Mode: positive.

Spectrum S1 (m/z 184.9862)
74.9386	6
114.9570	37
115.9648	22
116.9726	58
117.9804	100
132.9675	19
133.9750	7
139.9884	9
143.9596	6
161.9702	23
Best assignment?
Likely inorganic or metal-containing ion. Estimated probability 0.80. Retention time: 6.1 min.

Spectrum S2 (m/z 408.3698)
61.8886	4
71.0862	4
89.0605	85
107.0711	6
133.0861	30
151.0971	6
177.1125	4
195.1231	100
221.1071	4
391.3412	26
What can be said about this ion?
C22H50NO5+; most likely C22H46O5 as [M+NH4]+. No structure assigned. Likely class: Organooxygen compounds. Estimated probability 0.82. Retention time: 6.2 min.
Ranked candidates for C22H46O5 [M+NH4]+: 2-[2-[2-(2-tetradecoxyethoxy)ethoxy]ethoxy]ethanol, CCCCCCCCCCCCCCOCCOCCOCCOCCO: 0.26; CCCCCCCCCCCCC(C)OCCOCCOCCOCCO (in silico): 0.03; not listed: 0.71
Peak formulas, by exact mass: m/z 391.3412 C22H47O5+ (NH3 lost); m/z 195.1231 C8H19O5+; m/z 151.0971 C6H15O4+; m/z 107.0711 C4H11O3+; m/z 71.0862 C5H11+

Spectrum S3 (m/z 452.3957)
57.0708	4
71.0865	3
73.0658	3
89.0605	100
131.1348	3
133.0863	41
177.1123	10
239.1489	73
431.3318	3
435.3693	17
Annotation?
Likely CCCCCCCCCCCCCCOCCOCCOCCOCCOCCO or a close isomer (C24H50O6, [M+NH4]+). Likely class: Organooxygen compounds. Estimated probability 0.74. Retention time: 6.2 min.
Ranked candidates for C24H50O6 [M+NH4]+: CCCCCCCCCCCCCCOCCOCCOCCOCCOCCO: 0.74; not listed: 0.26
Peak formulas, by exact mass: m/z 435.3693 C24H51O6+ (NH3 lost); m/z 239.1489 C10H23O6+; m/z 57.0708 C4H9+

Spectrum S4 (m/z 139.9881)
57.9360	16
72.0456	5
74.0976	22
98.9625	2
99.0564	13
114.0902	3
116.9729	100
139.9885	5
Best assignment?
Likely inorganic or metal-containing ion. A better scan would help confirm this. Estimated probability 0.75. Retention time: 6.2 min.

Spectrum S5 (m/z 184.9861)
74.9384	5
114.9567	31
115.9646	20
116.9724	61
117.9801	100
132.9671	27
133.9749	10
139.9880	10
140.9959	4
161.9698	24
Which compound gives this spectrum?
Likely inorganic or metal-containing ion. Estimated probability 0.80. Retention time: 6.2 min.

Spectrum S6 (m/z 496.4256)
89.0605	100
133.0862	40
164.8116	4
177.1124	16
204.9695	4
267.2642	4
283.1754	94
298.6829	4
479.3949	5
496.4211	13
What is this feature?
C26H58NO7+; most likely C26H54O7 as [M+NH4]+. No structure assigned. Likely class: Organooxygen compounds. Estimated probability 0.90. Retention time: 6.2 min.
Ranked candidates for C26H54O7 [M+NH4]+: 3,6,9,12,15,18-Hexaoxadotriacontan-1-ol, CCCCCCCCCCCCCCOCCOCCOCCOCCOCCOCCO: 0.30; CCCCCCCCCCCCC(C)OCCOCCOCCOCCOCCOCCO (in silico): 0.07; not listed: 0.63
Peak formulas, by exact mass: m/z 496.4211 precursor; m/z 479.3949 C26H55O7+ (NH3 lost); m/z 283.1754 C12H27O7+

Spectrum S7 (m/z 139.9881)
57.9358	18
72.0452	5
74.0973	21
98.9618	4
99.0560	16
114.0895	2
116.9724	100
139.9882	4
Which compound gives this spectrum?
Likely inorganic or metal-containing ion. A better scan would help confirm this. Estimated probability 0.76. Retention time: 6.2 min.

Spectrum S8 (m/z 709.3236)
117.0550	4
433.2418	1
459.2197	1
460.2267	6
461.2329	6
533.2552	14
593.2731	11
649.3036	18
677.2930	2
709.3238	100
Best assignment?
Precursor loses C2H4O2 to 649.3036. Small ions: 117.0550 C5H9O3+. Ranked ion formulas (unconfirmed): C39H49O12+ (score 0.16, explains 89%). Retention time: 6.2 min.

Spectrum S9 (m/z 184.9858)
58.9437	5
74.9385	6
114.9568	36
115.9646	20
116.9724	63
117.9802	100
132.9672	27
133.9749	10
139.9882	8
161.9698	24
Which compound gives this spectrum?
Likely inorganic or metal-containing ion. Estimated probability 0.80. Retention time: 6.2 min.

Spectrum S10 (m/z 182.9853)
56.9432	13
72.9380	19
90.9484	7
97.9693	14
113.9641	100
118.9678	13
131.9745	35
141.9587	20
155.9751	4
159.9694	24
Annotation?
Likely inorganic or metal-containing ion. Estimated probability 0.80. Retention time: 6.2 min.

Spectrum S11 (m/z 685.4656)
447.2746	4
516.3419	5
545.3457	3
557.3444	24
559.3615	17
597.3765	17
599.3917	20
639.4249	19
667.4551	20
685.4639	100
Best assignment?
Precursor loses H2O to 667.4551, C2H6O to 639.4249. Ranked ion formulas (unconfirmed): C39H66NaO8+ (score 0.75, explains 94%). The first would be C39H66O8 as [M+Na]+. Assuming C39H66NaO8+: peaks explained: 667.4551 C39H64NaO7+, 639.4249 C37H60NaO7+, 599.3917 C34H56NaO7+, 597.3765 C34H54NaO7+, 557.3444 C31H50NaO7+. Retention time: 6.3 min.

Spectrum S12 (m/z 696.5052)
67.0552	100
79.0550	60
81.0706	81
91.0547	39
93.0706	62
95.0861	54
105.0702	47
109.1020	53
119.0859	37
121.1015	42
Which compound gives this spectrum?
Small ions: 121.1015 C9H13+, 119.0859 C9H11+, 109.1020 C8H13+, 105.0702 C8H9+, 95.0861 C7H11+, 93.0706 C7H9+, 91.0547 C7H7+, 81.0706 C6H9+, 79.0550 C6H7+, 67.0552 C5H7+. Often a marker: 91.0547 (benzyl or tropylium); isomers are possible. Ranked ion formulas (unconfirmed): C39H70NO9+ (score 0.35, explains 100%). Retention time: 6.3 min.

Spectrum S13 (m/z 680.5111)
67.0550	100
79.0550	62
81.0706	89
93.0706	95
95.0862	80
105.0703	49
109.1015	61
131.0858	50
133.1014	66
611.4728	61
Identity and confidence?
Best ion formula, uncertain: C39H70NO8+. Retention time: 6.3 min.
Peak formulas, by exact mass: m/z 133.1014 C10H13+; m/z 131.0858 C10H11+; m/z 109.1015 C8H13+; m/z 105.0703 C8H9+; m/z 95.0862 C7H11+; m/z 93.0706 C7H9+; m/z 81.0706 C6H9+; m/z 79.0550 C6H7+; m/z 67.0550 C5H7+

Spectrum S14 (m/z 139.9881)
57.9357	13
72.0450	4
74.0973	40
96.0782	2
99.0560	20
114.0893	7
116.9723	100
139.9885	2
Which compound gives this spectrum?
Likely inorganic or metal-containing ion. Estimated probability 0.80. Retention time: 6.4 min.

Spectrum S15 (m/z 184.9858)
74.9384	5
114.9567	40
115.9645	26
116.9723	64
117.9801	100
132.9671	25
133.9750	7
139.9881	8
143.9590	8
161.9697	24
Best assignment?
Likely inorganic or metal-containing ion. Estimated probability 0.80. Retention time: 6.4 min.

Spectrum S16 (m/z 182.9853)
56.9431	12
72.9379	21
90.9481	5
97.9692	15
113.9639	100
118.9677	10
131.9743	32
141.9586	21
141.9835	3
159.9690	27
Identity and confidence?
Likely inorganic or metal-containing ion. Estimated probability 0.80. Retention time: 6.4 min.

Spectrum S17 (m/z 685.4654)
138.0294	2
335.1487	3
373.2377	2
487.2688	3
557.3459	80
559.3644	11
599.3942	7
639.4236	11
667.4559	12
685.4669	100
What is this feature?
Precursor loses H2O to 667.4559, C2H6O to 639.4236. Ranked ion formulas (unconfirmed): C41H65O8+ (score 0.64, explains 78%); C39H66NaO8+ (score 0.18, explains 81%); C36H65N2O10+ (score 0.14, explains 78%). The first would be C41H64O8 as [M+H]+. Assuming C41H65O8+: fragments: 667.4559 C41H63O7+, 639.4236 C39H59O7+, 599.3942 C36H55O7+, 559.3644 C33H51O7+, 557.3459 C33H49O7+. Retention time: 6.4 min.

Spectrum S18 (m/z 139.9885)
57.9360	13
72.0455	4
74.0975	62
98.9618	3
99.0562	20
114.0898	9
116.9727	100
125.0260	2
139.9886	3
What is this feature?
Likely inorganic or metal-containing ion. Estimated probability 0.80. Retention time: 6.4 min.

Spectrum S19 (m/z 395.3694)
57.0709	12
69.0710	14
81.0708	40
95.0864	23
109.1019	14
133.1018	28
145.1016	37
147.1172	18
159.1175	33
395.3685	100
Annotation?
C29H47+; most likely C29H50O2 as [M+H-2H2O]+. No structure assigned. Likely class: Steroids and steroid derivatives. Estimated probability 0.86. Retention time: 6.4 min.
Peak formulas, by exact mass: m/z 395.3685 precursor; m/z 159.1175 C12H15+; m/z 147.1172 C11H15+; m/z 145.1016 C11H13+; m/z 133.1018 C10H13+; m/z 109.1019 C8H13+; m/z 95.0864 C7H11+; m/z 81.0708 C6H9+; m/z 69.0710 C5H9+; m/z 57.0709 C4H9+

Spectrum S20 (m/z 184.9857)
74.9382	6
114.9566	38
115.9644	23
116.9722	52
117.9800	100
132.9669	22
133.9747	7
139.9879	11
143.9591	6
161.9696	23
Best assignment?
Likely inorganic or metal-containing ion. Estimated probability 0.80. Retention time: 6.4 min.

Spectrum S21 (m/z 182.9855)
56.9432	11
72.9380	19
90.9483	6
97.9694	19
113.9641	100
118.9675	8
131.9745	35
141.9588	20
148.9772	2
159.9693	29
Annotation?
Likely inorganic or metal-containing ion. Estimated probability 0.80. Retention time: 6.4 min.

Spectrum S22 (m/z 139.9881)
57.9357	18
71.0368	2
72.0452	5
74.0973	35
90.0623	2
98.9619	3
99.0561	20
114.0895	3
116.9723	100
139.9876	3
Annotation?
Likely inorganic or metal-containing ion. A better scan would help confirm this. Estimated probability 0.77. Retention time: 6.4 min.

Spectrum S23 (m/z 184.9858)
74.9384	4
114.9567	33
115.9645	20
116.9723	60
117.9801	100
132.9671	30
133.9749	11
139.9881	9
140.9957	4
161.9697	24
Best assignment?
Likely inorganic or metal-containing ion. Estimated probability 0.80. Retention time: 6.4 min.

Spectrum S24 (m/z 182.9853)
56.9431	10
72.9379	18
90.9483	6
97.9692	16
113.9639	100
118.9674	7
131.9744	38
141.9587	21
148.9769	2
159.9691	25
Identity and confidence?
Likely inorganic or metal-containing ion. Estimated probability 0.80. Retention time: 6.5 min.

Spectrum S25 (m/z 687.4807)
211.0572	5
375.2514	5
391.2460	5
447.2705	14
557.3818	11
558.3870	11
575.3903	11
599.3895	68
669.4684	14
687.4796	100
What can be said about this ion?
Precursor loses H2O to 669.4684. Ranked ion formulas (unconfirmed): C39H68NaO8+ (score 0.45, explains 95%). Retention time: 6.5 min.

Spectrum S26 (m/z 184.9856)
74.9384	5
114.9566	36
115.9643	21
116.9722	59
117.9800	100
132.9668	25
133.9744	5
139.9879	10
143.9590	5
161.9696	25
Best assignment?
Likely inorganic or metal-containing ion. Estimated probability 0.80. Retention time: 6.5 min.

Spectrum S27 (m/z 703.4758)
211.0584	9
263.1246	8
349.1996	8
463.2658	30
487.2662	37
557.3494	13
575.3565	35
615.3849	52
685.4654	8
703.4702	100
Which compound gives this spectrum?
Precursor loses H2O to 685.4654. Retention time: 6.5 min.

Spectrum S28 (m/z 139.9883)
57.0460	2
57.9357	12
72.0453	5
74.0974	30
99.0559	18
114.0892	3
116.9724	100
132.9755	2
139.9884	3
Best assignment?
Likely inorganic or metal-containing ion. A better scan would help confirm this. Estimated probability 0.77. Retention time: 6.5 min.

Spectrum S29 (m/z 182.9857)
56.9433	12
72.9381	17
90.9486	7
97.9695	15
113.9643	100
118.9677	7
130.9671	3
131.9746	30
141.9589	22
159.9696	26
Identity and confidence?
Likely inorganic or metal-containing ion. Estimated probability 0.80. Retention time: 6.5 min.

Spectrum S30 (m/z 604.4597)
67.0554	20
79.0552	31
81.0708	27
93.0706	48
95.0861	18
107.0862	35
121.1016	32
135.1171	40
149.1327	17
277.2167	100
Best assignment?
Best ion formula, uncertain: C36H62NO6+. Estimated probability 0.58. Retention time: 6.5 min.
Peak formulas, by exact mass: m/z 277.2167 C18H29O2+; m/z 149.1327 C11H17+; m/z 135.1171 C10H15+; m/z 121.1016 C9H13+; m/z 107.0862 C8H11+; m/z 95.0861 C7H11+; m/z 93.0706 C7H9+; m/z 81.0708 C6H9+; m/z 79.0552 C6H7+; m/z 67.0554 C5H7+

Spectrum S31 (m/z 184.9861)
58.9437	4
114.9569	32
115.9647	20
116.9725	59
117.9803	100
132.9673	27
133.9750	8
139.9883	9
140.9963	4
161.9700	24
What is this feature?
Likely inorganic or metal-containing ion. Estimated probability 0.80. Retention time: 6.5 min.

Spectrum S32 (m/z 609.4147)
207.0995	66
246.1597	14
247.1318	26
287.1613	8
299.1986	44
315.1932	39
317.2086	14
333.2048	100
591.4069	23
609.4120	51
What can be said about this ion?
Precursor loses H2O to 591.4069. Ranked ion formulas (unconfirmed): C33H57N2O8+ (score 0.19, explains 92%); C36H58NaO6+ (score 0.15, explains 89%). Retention time: 6.5 min.

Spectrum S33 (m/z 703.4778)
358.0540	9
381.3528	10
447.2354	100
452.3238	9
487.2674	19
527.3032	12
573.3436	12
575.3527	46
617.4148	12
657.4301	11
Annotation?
C39H68NaO9+; most likely C39H68O9 as [M+Na]+. No structure assigned. A better scan would help confirm this. Estimated probability 0.71. Retention time: 6.6 min.
Peak formulas, by exact mass: m/z 573.3436 C31H50NaO8+; m/z 487.2674 C26H40NaO7+; m/z 447.2354 C23H36NaO7+

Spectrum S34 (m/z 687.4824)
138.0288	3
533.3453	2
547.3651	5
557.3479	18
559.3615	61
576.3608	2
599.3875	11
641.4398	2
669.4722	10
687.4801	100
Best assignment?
Precursor loses H2O to 669.4722. Retention time: 6.6 min.

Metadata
Sample origin: Alocasia macrorrhizos
Mass spectrometer: Q Exactive
Study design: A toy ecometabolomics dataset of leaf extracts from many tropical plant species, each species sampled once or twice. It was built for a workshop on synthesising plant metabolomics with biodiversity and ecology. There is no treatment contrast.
Method: Q Exactive, reverse phase C18, ESI positive
Material: leaves
Extract: ethyl acetate (100%)
Title: sdiv ecometabolomics toydataset
MassIVE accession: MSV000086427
